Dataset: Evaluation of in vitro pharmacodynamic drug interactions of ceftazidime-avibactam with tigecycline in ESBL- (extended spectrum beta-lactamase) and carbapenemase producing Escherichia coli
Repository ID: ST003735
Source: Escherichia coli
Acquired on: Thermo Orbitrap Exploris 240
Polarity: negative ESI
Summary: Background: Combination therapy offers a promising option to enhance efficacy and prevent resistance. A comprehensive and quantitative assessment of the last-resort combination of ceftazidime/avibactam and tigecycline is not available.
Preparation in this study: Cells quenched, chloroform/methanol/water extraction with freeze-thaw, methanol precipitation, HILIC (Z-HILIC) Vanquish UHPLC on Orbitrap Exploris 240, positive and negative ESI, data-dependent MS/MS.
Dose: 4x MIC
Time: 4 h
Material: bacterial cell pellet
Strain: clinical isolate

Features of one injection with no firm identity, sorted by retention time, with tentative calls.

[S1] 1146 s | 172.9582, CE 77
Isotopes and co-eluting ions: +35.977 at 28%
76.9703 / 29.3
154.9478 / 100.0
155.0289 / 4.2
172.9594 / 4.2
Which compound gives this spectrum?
Best ion formula, uncertain: C2H5O5S2-. This scan alone may not settle the call.
Annotated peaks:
172.9594 precursor
154.9478 C2H3O4S2- loss of H2O
76.9703 CHO2S- loss of CH4O3S

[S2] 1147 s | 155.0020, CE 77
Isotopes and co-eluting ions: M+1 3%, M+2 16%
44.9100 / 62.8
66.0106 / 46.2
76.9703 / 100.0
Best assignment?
Best ion formula, uncertain: C3H7O5S-.

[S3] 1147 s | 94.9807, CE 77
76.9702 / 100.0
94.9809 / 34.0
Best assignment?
Likely formula CH4O3S ([M-H]-, ion CH3O3S-). This scan alone may not settle the call.
Annotated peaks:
94.9809 precursor
76.9702 CHO2S- loss of H2O
Structure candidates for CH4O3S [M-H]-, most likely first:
Methanesulfonic acid, CS(=O)(=O)O (0.29)
C=S(=O)(O)O (0.04)
other (0.67)

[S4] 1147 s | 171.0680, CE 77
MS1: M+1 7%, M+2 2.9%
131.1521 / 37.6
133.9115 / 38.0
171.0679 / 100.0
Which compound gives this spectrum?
Composition C9H7N4-; not identified further. This scan alone may not settle the call.

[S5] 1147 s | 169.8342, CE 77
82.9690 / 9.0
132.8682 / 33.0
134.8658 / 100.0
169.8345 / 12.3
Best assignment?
Reads as inorganic or metal-containing ion. This scan alone may not settle the call.

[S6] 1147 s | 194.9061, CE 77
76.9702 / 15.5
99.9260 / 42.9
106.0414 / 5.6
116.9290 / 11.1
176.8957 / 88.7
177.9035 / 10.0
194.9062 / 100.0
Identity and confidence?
Reads as inorganic or metal-containing ion.

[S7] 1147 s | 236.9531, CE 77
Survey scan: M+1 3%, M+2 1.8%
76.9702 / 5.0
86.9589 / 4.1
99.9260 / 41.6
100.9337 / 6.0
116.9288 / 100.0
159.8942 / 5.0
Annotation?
Reads as inorganic or metal-containing ion. This scan alone may not settle the call.

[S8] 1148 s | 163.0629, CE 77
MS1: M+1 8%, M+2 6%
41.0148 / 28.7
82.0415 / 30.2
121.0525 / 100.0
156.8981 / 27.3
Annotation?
Likely formula C7H8N4O ([M-H]-, ion C7H7N4O-).
Annotated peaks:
121.0525 C5H5N4- loss of C2H2O
82.0415 C3H4N3- loss of C4H3NO

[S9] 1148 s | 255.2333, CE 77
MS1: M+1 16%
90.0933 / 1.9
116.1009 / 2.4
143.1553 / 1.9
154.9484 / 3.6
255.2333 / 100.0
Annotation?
Composition C16H31O2-; not identified further.

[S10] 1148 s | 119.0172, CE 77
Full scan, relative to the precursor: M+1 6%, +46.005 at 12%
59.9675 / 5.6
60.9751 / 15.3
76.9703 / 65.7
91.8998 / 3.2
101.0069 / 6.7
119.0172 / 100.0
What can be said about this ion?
Best ion formula, uncertain: C4H7O2S-. Class: Sulfonyls.
Annotated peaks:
119.0172 precursor
101.0069 C4H5OS- loss of H2O
76.9703 CHO2S- loss of C3H6
60.9751 CHOS- loss of C3H6O

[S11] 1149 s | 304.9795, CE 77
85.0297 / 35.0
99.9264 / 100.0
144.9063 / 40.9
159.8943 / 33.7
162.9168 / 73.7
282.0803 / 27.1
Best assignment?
Reads as inorganic or metal-containing ion.

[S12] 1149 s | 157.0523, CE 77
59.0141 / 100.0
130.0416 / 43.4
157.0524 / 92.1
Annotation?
Composition C8H5N4-; not identified further. This scan alone may not settle the call. The spectrum may be mixed.

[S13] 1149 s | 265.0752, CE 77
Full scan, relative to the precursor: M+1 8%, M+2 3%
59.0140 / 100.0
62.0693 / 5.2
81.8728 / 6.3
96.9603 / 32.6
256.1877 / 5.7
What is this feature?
Best ion formula, uncertain: C10H17O6S-.
Annotated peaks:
96.9603 HO4S-
59.0140 C2H3O2-

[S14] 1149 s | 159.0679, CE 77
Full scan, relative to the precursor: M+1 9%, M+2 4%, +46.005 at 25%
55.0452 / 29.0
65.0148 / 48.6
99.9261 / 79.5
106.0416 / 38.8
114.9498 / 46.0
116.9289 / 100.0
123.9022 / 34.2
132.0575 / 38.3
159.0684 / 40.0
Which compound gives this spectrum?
Best ion formula, uncertain: C8H7N4-. This scan alone may not settle the call. Some main peaks are unassigned, so the spectrum may be mixed.

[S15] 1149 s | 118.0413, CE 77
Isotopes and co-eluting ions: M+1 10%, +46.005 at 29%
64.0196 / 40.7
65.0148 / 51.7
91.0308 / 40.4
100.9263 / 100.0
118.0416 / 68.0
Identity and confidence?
Likely formula C6H5N3 ([M-H]-, ion C6H4N3-).
Annotated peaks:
118.0416 precursor
91.0308 C5H3N2- loss of HCN
65.0148 C3HN2- loss of C3H3N
64.0196 C4H2N- loss of C2H2N2
Structure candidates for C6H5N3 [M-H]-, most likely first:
1H-imidazo[4,5-b]pyridine, c1cnc2nc[nH]c2c1 (0.14)
other (0.86)
